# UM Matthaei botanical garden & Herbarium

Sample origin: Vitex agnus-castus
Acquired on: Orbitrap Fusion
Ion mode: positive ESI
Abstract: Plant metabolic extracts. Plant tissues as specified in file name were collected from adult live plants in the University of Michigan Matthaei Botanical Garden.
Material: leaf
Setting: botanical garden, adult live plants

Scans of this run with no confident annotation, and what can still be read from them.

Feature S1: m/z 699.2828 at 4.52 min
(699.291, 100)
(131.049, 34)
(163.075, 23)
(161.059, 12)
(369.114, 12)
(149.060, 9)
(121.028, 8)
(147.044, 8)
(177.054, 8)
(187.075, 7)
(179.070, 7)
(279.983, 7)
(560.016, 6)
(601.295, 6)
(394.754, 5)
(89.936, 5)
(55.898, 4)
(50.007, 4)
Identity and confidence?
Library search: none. Candidate ion formulas, none certain: C28H47N2O18+ (score 0.14, explains 78%).

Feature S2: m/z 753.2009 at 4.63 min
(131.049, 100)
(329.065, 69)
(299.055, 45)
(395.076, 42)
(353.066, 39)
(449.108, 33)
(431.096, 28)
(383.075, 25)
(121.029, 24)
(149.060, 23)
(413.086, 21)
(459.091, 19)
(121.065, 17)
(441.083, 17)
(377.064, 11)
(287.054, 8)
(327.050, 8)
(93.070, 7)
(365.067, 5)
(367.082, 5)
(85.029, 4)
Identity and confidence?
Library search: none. Candidate ion formulas, none certain: C37H37O17+ (score 0.66, explains 100%). Top candidate: [M+H]+ of C37H36O17. Under C37H37O17+: main product ions: 459.091 C22H19O11+, 449.108 C21H21O11+, 441.083 C22H17O10+, 431.096 C21H19O10+, 413.086 C21H17O9+, 395.076 C21H15O8+, 383.075 C20H15O8+, 377.064 C21H13O7+, 367.082 C20H15O7+, 365.067 C20H13O7+, 353.066 C19H13O7+, 329.065 C17H13O7+, 327.050 C17H11O7+, 299.055 C16H11O6+, 287.054 C15H11O6+, 149.060 C9H9O2+, 131.049 C9H7O+, 121.065 C8H9O+, 121.029 C7H5O2+, 93.070 C7H9+, 85.029 C4H5O2+.

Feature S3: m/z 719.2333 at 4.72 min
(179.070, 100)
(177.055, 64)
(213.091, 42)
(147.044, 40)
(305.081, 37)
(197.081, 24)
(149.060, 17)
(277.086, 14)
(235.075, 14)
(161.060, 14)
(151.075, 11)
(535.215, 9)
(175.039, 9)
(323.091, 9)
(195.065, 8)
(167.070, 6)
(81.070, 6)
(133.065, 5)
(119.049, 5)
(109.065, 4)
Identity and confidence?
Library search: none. Candidate ion formulas, none certain: C38H39O14+ (score 0.56, explains 100%); C26H43N2O21+ (score 0.17, explains 100%). Top candidate: [M+H]+ of C38H38O14. Under C38H39O14+: main product ions: 323.091 C19H15O5+, 305.081 C19H13O4+, 277.086 C18H13O3+, 235.075 C16H11O2+, 213.091 C14H13O2+, 197.081 C10H13O4+, 195.065 C10H11O4+, 179.070 C10H11O3+, 177.055 C10H9O3+, 175.039 C10H7O3+, 167.070 C9H11O3+, 161.060 C10H9O2+, 151.075 C9H11O2+, 149.060 C9H9O2+, 147.044 C9H7O2+, 133.065 C9H9O+, 119.049 C8H7O+, 109.065 C7H9O+, 81.070 C6H9+.

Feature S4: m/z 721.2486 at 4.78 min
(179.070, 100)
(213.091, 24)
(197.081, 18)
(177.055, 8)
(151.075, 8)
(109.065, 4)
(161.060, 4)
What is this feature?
Best ion formula, uncertain: C38H41O14+. (p = 0.57).
Annotated peaks: 109.065: C7H9O+; 151.075: C9H11O2+; 161.060: C10H9O2+; 177.055: C10H9O3+; 179.070: C10H11O3+; 197.081: C10H13O4+; 213.091: C14H13O2+

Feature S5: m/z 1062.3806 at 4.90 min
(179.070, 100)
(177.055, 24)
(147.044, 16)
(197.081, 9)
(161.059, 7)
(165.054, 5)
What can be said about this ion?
Best ion formula, uncertain: C50H64NO24+. This ion alone may not settle the call. (p = 0.54).
Annotated peaks: 147.044: C9H7O2+; 161.059: C10H9O2+; 165.054: C9H9O3+; 177.055: C10H9O3+; 179.070: C10H11O3+; 197.081: C10H13O4+

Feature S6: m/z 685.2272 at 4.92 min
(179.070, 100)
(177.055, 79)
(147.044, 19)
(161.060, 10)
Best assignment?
Best ion formula, uncertain: C38H37O12+. (p = 0.76).
Possible structures for C19H18O6 [2M+H]+ (probability): Luzonidial B, C=C(C=O)C1CC(OC(=O)C=Cc2ccc(O)cc2)C(CO)=C1C=O 10%; none of these 90%
Annotated peaks: 147.044: C9H7O2+; 161.060: C10H9O2+; 177.055: C10H9O3+; 179.070: C10H11O3+

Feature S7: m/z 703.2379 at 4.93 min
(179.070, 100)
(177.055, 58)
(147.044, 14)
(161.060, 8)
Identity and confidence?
Best ion formula, uncertain: C38H39O13+. This ion alone may not settle the call. (p = 0.73).
Annotated peaks: 147.044: C9H7O2+; 161.060: C10H9O2+; 177.055: C10H9O3+; 179.070: C10H11O3+

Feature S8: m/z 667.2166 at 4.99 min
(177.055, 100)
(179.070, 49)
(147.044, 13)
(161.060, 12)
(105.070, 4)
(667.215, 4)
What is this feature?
Best ion formula, uncertain: C38H35O11+. This ion alone may not settle the call. (p = 0.74).
Annotated peaks: 105.070: C8H9+; 147.044: C9H7O2+; 161.060: C10H9O2+; 177.055: C10H9O3+; 179.070: C10H11O3+; 667.215: C38H35O11+ precursor

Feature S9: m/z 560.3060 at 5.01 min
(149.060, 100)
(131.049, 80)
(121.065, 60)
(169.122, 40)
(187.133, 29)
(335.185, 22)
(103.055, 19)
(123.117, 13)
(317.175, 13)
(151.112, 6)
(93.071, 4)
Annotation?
C27H46NO11+; most likely C27H42O11 as [M+NH4]+. No structure assigned. This scan alone may not settle the call. (p = 0.76).
Annotated peaks: 93.071: C7H9+; 103.055: C8H7+; 121.065: C8H9O+; 123.117: C9H15+; 131.049: C9H7O+; 149.060: C9H9O2+; 151.112: C10H15O+; 169.122: C10H17O2+; 187.133: C10H19O3+; 335.185: C19H27O5+

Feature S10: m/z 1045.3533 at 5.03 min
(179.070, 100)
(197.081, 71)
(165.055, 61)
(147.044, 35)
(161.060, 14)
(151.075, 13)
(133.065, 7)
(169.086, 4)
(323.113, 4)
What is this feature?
Best ion formula, uncertain: C50H61O24+. (p = 0.51).
Annotated peaks: 133.065: C9H9O+; 147.044: C9H7O2+; 151.075: C9H11O2+; 161.060: C10H9O2+; 165.055: C9H9O3+; 169.086: C9H13O3+; 179.070: C10H11O3+; 197.081: C10H13O4+; 323.113: C16H19O7+

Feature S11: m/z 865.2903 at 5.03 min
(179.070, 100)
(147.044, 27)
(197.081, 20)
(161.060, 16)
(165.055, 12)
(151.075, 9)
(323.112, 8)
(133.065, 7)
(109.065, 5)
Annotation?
Best ion formula, uncertain: C44H49O18+. (p = 0.67).
Annotated peaks: 109.065: C7H9O+; 133.065: C9H9O+; 147.044: C9H7O2+; 151.075: C9H11O2+; 161.060: C10H9O2+; 165.055: C9H9O3+; 179.070: C10H11O3+; 197.081: C10H13O4+; 323.112: C16H19O7+

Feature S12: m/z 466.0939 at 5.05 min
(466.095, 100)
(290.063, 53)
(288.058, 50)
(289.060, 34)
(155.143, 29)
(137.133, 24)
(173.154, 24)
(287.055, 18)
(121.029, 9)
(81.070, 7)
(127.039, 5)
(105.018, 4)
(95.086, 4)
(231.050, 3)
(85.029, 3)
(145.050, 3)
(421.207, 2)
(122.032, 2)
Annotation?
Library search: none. Candidate ion formulas, none certain: C16H24N3O9S2+ (score 0.21, explains 98%). Mass differences fit C6H8O6 to 290.063. Small ions: 137.133 C10H17+, 105.018 C3H5O4+, 95.086 C7H11+, 85.029 C4H5O2+, 81.070 C6H9+.

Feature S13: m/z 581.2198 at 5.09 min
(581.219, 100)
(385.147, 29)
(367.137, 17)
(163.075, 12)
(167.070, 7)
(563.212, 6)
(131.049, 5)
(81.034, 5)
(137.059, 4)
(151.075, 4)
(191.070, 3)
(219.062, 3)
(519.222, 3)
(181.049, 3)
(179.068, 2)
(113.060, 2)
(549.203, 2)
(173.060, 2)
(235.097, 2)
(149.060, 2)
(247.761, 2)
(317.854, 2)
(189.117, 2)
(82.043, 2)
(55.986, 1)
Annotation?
Best ion formula, uncertain: C26H38NaO13+. (p = 0.88).
Annotated peaks: 81.034: C5H5O+; 113.060: C6H9O2+; 131.049: C9H7O+; 137.059: C8H9O2+; 149.060: C9H9O2+; 151.075: C9H11O2+; 163.075: C10H11O2+; 167.070: C9H11O3+; 173.060: C11H9O2+; 179.068: C8H12NaO3+; 181.049: C9H9O4+; 191.070: C11H11O3+; 219.062: C10H12NaO4+; 235.097: C13H15O4+; 367.137: C16H24NaO8+; 385.147: C16H26NaO9+ (loss of C10H12O4); 519.222: C25H36NaO10+ (loss of CH2O3); 563.212: C26H36NaO12+ (loss of H2O); 581.219: C26H38NaO13+ precursor

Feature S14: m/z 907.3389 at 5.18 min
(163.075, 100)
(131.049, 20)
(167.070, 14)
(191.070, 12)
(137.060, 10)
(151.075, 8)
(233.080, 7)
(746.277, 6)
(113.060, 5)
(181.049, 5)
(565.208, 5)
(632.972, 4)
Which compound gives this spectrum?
Best ion formula, uncertain: C42H55N2O20+. This ion alone may not settle the call. (p = 0.54).
Annotated peaks: 113.060: C6H9O2+; 131.049: C9H7O+; 137.060: C8H9O2+; 151.075: C9H11O2+; 163.075: C10H11O2+; 167.070: C9H11O3+; 181.049: C9H9O4+; 191.070: C11H11O3+; 233.080: C13H13O4+

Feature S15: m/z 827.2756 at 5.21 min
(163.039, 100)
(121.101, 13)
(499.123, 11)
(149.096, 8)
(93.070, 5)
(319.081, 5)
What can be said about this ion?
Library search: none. Formula: undetermined. Small ions: 121.101 C9H13+, 93.070 C7H9+.
